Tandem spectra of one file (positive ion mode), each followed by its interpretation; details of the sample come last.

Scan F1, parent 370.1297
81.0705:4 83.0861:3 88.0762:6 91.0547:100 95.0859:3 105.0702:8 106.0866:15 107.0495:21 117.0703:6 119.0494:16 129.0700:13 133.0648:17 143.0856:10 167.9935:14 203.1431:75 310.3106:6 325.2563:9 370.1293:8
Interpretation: Fragments with one fitting formula: 143.0856 C11H11+, 129.0700 C10H9+, 117.0703 C9H9+, 107.0495 C7H7O+, 106.0866 C4H12NO2+, 105.0702 C8H9+, 91.0547 C7H7+, 88.0762 C4H10NO+. Ranked ion formulas (unconfirmed): C20H20NO6+ (90% of fragment height). Retention 7.2 min.

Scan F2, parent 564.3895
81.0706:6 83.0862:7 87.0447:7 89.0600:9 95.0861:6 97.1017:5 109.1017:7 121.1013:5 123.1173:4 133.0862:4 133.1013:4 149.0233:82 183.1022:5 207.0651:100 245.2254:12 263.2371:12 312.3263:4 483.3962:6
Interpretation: Best ion formula, uncertain: C32H54NO7+. Confidence 0.63. Retention 7.3 min.
Peak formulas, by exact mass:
312.3263 C20H42NO+
263.2371 C18H31O+
245.2254 C18H29+
207.0651 C11H11O4+
183.1022 C10H15O3+
149.0233 C8H5O3+
133.1013 C10H13+
123.1173 C9H15+
121.1013 C9H13+
109.1017 C8H13+
97.1017 C7H13+
95.0861 C7H11+
87.0447 C4H7O2+
83.0862 C6H11+
81.0706 C6H9+

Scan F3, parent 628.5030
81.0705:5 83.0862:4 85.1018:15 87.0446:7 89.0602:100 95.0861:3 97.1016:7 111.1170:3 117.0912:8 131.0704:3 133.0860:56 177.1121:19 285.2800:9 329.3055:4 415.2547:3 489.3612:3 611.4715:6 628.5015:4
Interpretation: Tentatively CCCCCCCCCCCCCCOCCOCCOCCOCCOCCOCCOCCOCCOCCO or a related isomer (C32H66O10, [M+NH4]+). Confidence 0.62. Retention 7.3 min.
Chance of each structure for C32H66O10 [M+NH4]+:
CCCCCCCCCCCCCCOCCOCCOCCOCCOCCOCCOCCOCCOCCO, p=0.62
something else, p=0.38
Peak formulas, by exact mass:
628.5015 C32H70NO10+ (precursor)
611.4715 C32H67O10+
329.3055 C20H41O3+
285.2800 C18H37O2+
177.1121 C8H17O4+
133.0860 C6H13O3+
117.0912 C6H13O2+
97.1016 C7H13+
89.0602 C4H9O2+
87.0446 C4H7O2+
85.1018 C6H13+
81.0705 C6H9+

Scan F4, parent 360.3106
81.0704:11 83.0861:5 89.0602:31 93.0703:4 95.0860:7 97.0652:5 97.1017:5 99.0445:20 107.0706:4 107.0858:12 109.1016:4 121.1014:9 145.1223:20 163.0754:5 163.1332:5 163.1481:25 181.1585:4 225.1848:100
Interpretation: Best ion formula, uncertain: C20H42NO4+. Confidence 0.65. Retention 7.3 min.
Peak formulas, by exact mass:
181.1585 C12H21O+
163.1481 C12H19+
163.1332 C8H19O3+
145.1223 C8H17O2+
121.1014 C9H13+
107.0858 C8H11+
99.0445 C5H7O2+
97.1017 C7H13+
97.0652 C6H9O+
95.0860 C7H11+
83.0861 C6H11+
81.0704 C6H9+

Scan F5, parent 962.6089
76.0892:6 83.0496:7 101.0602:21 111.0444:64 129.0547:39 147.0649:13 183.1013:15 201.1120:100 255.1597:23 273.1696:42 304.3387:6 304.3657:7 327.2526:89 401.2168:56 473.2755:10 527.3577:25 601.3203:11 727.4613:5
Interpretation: Fragments with one fitting formula: 111.0444 C6H7O2+, 101.0602 C5H9O2+, 83.0496 C5H7O+. Retention 7.3 min.

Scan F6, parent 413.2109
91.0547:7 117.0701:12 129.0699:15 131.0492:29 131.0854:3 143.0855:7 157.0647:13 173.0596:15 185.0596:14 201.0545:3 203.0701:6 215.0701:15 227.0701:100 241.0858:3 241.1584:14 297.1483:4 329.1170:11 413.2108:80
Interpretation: Best ion formula, uncertain: C28H29O3+. Confidence 0.58. Retention 7.3 min.
Peak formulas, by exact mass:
413.2108 C28H29O3+ (precursor)
329.1170 C22H17O3+
241.1584 C17H21O+
227.0701 C14H11O3+
215.0701 C13H11O3+
203.0701 C12H11O3+
185.0596 C12H9O2+
173.0596 C11H9O2+
157.0647 C11H9O+
143.0855 C11H11+
131.0492 C9H7O+
129.0699 C10H9+
117.0701 C9H9+
91.0547 C7H7+

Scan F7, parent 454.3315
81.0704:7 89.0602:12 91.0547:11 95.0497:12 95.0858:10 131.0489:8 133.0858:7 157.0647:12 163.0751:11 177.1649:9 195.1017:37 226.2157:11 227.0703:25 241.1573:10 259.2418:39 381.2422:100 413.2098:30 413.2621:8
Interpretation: Best ion formula, uncertain: C29H44NO3+. Confidence 0.84. Retention 7.3 min.
Peak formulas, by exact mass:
381.2422 C25H33O3+
259.2418 C19H31+
227.0703 C14H11O3+
226.2157 C14H28NO+
195.1017 C11H15O3+
177.1649 C13H21+
163.0751 C10H11O2+
157.0647 C11H9O+
131.0489 C9H7O+
95.0858 C7H11+
95.0497 C6H7O+
91.0547 C7H7+
81.0704 C6H9+

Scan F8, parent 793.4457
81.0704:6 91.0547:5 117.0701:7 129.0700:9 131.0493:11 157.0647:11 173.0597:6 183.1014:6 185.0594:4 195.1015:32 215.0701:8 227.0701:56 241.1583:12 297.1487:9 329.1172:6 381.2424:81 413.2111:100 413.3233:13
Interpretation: Fragments with one fitting formula: 129.0700 C10H9+, 117.0701 C9H9+, 91.0547 C7H7+, 81.0704 C6H9+. Retention 7.3 min.

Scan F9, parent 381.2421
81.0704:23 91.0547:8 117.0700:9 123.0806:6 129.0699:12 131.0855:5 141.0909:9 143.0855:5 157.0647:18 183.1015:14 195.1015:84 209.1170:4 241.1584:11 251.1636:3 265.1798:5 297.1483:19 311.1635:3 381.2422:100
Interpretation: Best ion formula, uncertain: C25H33O3+. Confidence 0.78. Retention 7.4 min.
Peak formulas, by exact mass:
381.2422 C25H33O3+ (precursor)
297.1483 C19H21O3+
265.1798 C16H25O3+
241.1584 C17H21O+
209.1170 C12H17O3+
195.1015 C11H15O3+
183.1015 C10H15O3+
157.0647 C11H9O+
143.0855 C11H11+
141.0909 C8H13O2+
131.0855 C10H11+
129.0699 C10H9+
123.0806 C8H11O+
117.0700 C9H9+
91.0547 C7H7+
81.0704 C6H9+

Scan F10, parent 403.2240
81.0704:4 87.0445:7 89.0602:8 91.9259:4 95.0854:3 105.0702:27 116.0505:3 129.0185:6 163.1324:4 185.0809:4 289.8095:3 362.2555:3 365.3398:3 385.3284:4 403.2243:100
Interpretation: Best ion formula, uncertain: C25H32NaO3+. This ion alone may not settle the call. Confidence 0.85. Retention 7.4 min.
Peak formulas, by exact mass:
403.2243 C25H32NaO3+ (precursor)
163.1324 C8H19O3+
105.0702 C8H9+
95.0854 C7H11+
87.0445 C4H7O2+
81.0704 C6H9+

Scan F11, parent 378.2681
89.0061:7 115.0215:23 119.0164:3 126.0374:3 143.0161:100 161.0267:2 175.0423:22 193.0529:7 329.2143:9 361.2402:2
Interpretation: Likely methyl 3-(3-dodecoxy-3-oxopropyl)sulfanylpropanoate, CCCCCCCCCCCCOC(=O)CCSCCC(=O)OC or a close isomer (C19H36O4S, [M+NH4]+). Confidence 0.72. Retention 7.4 min.
Chance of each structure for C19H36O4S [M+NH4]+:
methyl 3-(3-dodecoxy-3-oxopropyl)sulfanylpropanoate, CCCCCCCCCCCCOC(=O)CCSCCC(=O)OC, p=0.72
something else, p=0.28
Peak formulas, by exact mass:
329.2143 C18H33O3S+
193.0529 C7H13O4S+
175.0423 C7H11O3S+
143.0161 C6H7O2S+
115.0215 C5H7OS+
89.0061 C3H5OS+

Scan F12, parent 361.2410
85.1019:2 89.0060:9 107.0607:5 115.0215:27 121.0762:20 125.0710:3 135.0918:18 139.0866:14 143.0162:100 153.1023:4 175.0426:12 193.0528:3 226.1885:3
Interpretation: Ion C19H37O4S+, likely [M+H]+ of C19H36O4S; structure open. Confidence 0.73. Retention 7.4 min.
Chance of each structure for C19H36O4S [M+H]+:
methyl 3-(3-dodecoxy-3-oxopropyl)sulfanylpropanoate, CCCCCCCCCCCCOC(=O)CCSCCC(=O)OC, p=0.51
3-(3-oxo-3-tridecoxypropyl)sulfanylpropanoic acid, CCCCCCCCCCCCCOC(=O)CCSCCC(=O)O, p=0.04
something else, p=0.45
Peak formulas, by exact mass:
175.0426 C7H11O3S+
143.0162 C6H7O2S+
115.0215 C5H7OS+
89.0060 C3H5OS+

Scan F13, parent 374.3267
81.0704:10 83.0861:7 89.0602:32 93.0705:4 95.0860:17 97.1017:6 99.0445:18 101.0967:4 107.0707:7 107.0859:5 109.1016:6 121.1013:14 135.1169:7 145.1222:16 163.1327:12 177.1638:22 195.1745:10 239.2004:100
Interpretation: Best ion formula, uncertain: C21H44NO4+. Confidence 0.73. Retention 7.5 min.
Peak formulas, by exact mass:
195.1745 C13H23O+
177.1638 C13H21+
163.1327 C8H19O3+
145.1222 C8H17O2+
135.1169 C10H15+
121.1013 C9H13+
109.1016 C8H13+
107.0859 C8H11+
107.0707 C4H11O3+
99.0445 C5H7O2+
97.1017 C7H13+
95.0860 C7H11+
93.0705 C7H9+
83.0861 C6H11+
81.0704 C6H9+

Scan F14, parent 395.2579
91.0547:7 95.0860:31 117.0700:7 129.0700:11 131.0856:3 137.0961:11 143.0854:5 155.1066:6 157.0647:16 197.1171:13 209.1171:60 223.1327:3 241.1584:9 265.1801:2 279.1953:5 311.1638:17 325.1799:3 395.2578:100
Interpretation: Best ion formula, uncertain: C26H35O3+. Confidence 0.79. Retention 7.5 min.
Peak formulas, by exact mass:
395.2578 C26H35O3+ (precursor)
325.1799 C21H25O3+
311.1638 C20H23O3+
279.1953 C17H27O3+
265.1801 C16H25O3+
241.1584 C17H21O+
223.1327 C13H19O3+
209.1171 C12H17O3+
197.1171 C11H17O3+
157.0647 C11H9O+
155.1066 C9H15O2+
143.0854 C11H11+
137.0961 C9H13O+
131.0856 C10H11+
129.0700 C10H9+
117.0700 C9H9+
95.0860 C7H11+
91.0547 C7H7+

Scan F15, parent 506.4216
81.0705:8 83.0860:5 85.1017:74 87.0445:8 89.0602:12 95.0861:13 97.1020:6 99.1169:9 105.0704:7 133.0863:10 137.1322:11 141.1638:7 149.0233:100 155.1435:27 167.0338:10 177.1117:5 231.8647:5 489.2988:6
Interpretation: Fragments with one fitting formula: 155.1435 C10H19O+, 141.1638 C10H21+, 137.1322 C10H17+, 133.0863 C6H13O3+, 105.0704 C8H9+, 99.1169 C7H15+, 97.1020 C7H13+, 95.0861 C7H11+, 89.0602 C4H9O2+, 87.0445 C4H7O2+, 85.1017 C6H13+, 83.0860 C6H11+, 81.0705 C6H9+. Retention 7.5 min.

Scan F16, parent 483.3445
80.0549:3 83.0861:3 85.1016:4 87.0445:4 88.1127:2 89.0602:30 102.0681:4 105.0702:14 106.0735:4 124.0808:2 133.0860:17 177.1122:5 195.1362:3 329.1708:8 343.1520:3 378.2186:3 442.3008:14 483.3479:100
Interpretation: Ion C29H48NaO4+, likely [M+Na]+ of C29H48O4; structure open. This ion alone may not settle the call. Confidence 0.85. Retention 7.5 min.
Peak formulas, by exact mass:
483.3479 C29H48NaO4+ (precursor)
329.1708 C18H26NaO4+
195.1362 C10H20NaO2+
105.0702 C8H9+
87.0445 C4H7O2+
85.1016 C6H13+
83.0861 C6H11+

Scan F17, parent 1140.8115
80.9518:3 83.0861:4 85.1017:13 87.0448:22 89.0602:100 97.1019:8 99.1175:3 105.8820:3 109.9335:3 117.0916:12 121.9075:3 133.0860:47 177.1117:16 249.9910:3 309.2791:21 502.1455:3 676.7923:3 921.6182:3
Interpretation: Tentatively Polyethylene glycol cetyl ether, CCCCCCCCCCCCCCCCOCCOCCOCCOCCOCCOCCOCCOCCOCCOCCOCCOCCOCCOCCOCCOCCOCCOCCOCCOCCO or a related isomer (C56H114O21, [M+NH4]+). Confidence 0.50. Retention 7.5 min.
Chance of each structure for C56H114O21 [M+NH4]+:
Polyethylene glycol cetyl ether, CCCCCCCCCCCCCCCCOCCOCCOCCOCCOCCOCCOCCOCCOCCOCCOCCOCCOCCOCCOCCOCCOCCOCCOCCOCCO, p=0.37
something else, p=0.63
Peak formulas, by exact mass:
309.2791 C20H37O2+
177.1117 C8H17O4+
133.0860 C6H13O3+
117.0916 C6H13O2+
97.1019 C7H13+
89.0602 C4H9O2+
87.0448 C4H7O2+
85.1017 C6H13+
83.0861 C6H11+

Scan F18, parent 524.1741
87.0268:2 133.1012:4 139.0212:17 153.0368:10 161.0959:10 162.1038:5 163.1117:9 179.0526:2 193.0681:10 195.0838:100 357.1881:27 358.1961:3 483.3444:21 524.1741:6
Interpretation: Ranked ion formulas (unconfirmed): C28H30NO7S+ (88% of fragment height). Retention 7.6 min.

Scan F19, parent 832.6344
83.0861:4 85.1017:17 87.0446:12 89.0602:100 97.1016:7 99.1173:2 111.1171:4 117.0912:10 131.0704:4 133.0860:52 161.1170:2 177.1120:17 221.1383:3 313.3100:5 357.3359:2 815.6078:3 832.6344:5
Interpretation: Tentatively CCCCCCCCCCCCCCCCOCCOCCOCCOCCOCCOCCOCCOCCOCCOCCOCCOCCOCCO or a related isomer (C42H86O14, [M+NH4]+). Confidence 0.52. Retention 7.6 min.
Peak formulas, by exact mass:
832.6344 C42H90NO14+ (precursor)
313.3100 C20H41O2+
177.1120 C8H17O4+
133.0860 C6H13O3+
131.0704 C6H11O3+
117.0912 C6H13O2+
97.1016 C7H13+
89.0602 C4H9O2+
87.0446 C4H7O2+
85.1017 C6H13+
83.0861 C6H11+

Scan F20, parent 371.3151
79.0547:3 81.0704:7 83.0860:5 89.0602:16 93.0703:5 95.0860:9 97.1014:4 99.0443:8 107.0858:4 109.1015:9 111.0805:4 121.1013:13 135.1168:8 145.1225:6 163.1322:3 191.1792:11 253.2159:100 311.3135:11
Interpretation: Best ion formula, uncertain: C22H43O4+. Confidence 0.83. Retention 7.6 min.
Peak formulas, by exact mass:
253.2159 C16H29O2+
191.1792 C14H23+
145.1225 C8H17O2+
135.1168 C10H15+
121.1013 C9H13+
111.0805 C7H11O+
109.1015 C8H13+
107.0858 C8H11+
99.0443 C5H7O2+
95.0860 C7H11+
93.0703 C7H9+
83.0860 C6H11+
81.0704 C6H9+

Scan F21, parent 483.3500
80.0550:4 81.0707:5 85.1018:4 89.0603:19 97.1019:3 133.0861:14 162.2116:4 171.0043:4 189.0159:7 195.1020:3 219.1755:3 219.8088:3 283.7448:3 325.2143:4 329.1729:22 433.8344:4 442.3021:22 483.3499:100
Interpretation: Fragments with one fitting formula: 133.0861 C6H13O3+, 97.1019 C7H13+, 89.0603 C4H9O2+, 85.1018 C6H13+, 81.0707 C6H9+. Retention 7.6 min.

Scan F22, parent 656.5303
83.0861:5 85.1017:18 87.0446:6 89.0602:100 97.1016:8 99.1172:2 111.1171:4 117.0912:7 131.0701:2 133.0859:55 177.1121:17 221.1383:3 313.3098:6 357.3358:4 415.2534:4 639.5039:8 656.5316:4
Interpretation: Tentatively CCCCCCCCCCCCCCCCOCCOCCOCCOCCOCCOCCOCCOCCOCCO or a related isomer (C34H70O10, [M+NH4]+). Class: Organooxygen compounds. Confidence 0.67. Retention 7.6 min.
Chance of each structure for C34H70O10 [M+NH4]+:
CCCCCCCCCCCCCCCCOCCOCCOCCOCCOCCOCCOCCOCCOCCO, p=0.67
something else, p=0.33
Peak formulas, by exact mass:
656.5316 C34H74NO10+ (precursor)
639.5039 C34H71O10+
313.3098 C20H41O2+
117.0912 C6H13O2+
111.1171 C8H15+
97.1016 C7H13+
87.0446 C4H7O2+
85.1017 C6H13+
83.0861 C6H11+

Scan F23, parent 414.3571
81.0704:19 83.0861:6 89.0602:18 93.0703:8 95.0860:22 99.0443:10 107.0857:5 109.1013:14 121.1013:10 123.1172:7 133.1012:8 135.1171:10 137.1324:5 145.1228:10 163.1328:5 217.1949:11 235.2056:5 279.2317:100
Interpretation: Ranked ion formulas (unconfirmed): C24H48NO4+ (82% of fragment height). If C24H48NO4+: fragment formulas: 217.1949 C16H25+, 163.1328 C8H19O3+, 145.1228 C8H17O2+, 137.1324 C10H17+, 135.1171 C10H15+, 133.1012 C10H13+, 123.1172 C9H15+, 121.1013 C9H13+, 109.1013 C8H13+, 107.0857 C8H11+, 99.0443 C5H7O2+, 95.0860 C7H11+, 93.0703 C7H9+, 83.0861 C6H11+, 81.0704 C6H9+. Retention 7.7 min.

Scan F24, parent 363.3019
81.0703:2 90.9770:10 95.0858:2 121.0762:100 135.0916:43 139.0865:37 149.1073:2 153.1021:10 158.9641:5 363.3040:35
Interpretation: Ion C22H39N2O2+, likely [M+H]+ of C22H38N2O2; structure open. Confidence 0.73. Retention 7.7 min.
Peak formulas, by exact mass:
363.3040 C22H39N2O2+ (precursor)
153.1021 C8H13N2O+
139.0865 C7H11N2O+
135.0916 C8H11N2+
121.0762 C7H9N2+

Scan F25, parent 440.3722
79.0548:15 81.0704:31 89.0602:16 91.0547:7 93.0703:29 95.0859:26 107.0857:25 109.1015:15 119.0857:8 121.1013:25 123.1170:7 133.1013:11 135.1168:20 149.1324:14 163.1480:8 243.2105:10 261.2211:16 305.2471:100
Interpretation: Fragments with one fitting formula: 163.1480 C12H19+, 149.1324 C11H17+, 135.1168 C10H15+, 133.1013 C10H13+, 123.1170 C9H15+, 121.1013 C9H13+, 119.0857 C9H11+, 109.1015 C8H13+, 107.0857 C8H11+, 95.0859 C7H11+, 93.0703 C7H9+, 91.0547 C7H7+, 89.0602 C4H9O2+, 81.0704 C6H9+, 79.0548 C6H7+. Ranked ion formulas (unconfirmed): C26H50NO4+ (79% of fragment height). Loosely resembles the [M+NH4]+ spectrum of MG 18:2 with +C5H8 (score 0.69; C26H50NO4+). Retention 7.7 min.

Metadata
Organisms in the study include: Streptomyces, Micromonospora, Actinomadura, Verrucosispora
MS platform: Q Exactive
Medium: medium A1
Time: 7 days
Method: Q Exactive, C18, positive mode
Extract: ethyl acetate
Strain: PTE-028
Material: bacterial culture crude extract
Dataset: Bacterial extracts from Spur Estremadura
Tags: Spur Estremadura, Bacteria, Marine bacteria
